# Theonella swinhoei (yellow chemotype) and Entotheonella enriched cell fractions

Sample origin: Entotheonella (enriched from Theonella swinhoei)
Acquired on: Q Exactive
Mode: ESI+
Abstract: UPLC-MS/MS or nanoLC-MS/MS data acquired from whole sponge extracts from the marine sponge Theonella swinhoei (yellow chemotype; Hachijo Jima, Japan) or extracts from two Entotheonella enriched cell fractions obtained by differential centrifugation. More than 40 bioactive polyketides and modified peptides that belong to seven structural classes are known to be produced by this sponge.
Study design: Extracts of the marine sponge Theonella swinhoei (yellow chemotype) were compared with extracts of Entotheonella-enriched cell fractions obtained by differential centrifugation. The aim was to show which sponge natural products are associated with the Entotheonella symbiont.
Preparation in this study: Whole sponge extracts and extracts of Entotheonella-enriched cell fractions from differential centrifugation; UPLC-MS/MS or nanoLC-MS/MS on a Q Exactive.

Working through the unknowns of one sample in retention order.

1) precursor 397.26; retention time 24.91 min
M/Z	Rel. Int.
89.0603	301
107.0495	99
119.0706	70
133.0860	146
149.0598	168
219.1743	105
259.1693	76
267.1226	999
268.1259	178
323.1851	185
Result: By mass alone: 119.0706 C5H11O3+, 107.0495 C7H7O+, 89.0603 C4H9O2+. Often a marker: 89.0603 (polyethylene glycol unit); isomers are possible. No confident formula. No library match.

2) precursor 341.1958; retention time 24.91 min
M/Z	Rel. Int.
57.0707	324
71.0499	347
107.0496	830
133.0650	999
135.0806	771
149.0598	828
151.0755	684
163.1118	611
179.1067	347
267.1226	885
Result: By mass alone: 107.0496 C7H7O+, 71.0499 C4H7O+. No confident formula. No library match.

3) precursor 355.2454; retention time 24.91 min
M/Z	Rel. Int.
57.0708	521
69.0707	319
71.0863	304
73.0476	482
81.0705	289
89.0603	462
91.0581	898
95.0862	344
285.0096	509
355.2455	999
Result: By mass alone: 95.0862 C7H11+, 89.0603 C4H9O2+, 81.0705 C6H9+, 71.0863 C5H11+, 69.0707 C5H9+. Often a marker: 89.0603 (polyethylene glycol unit); isomers are possible. No confident formula. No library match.
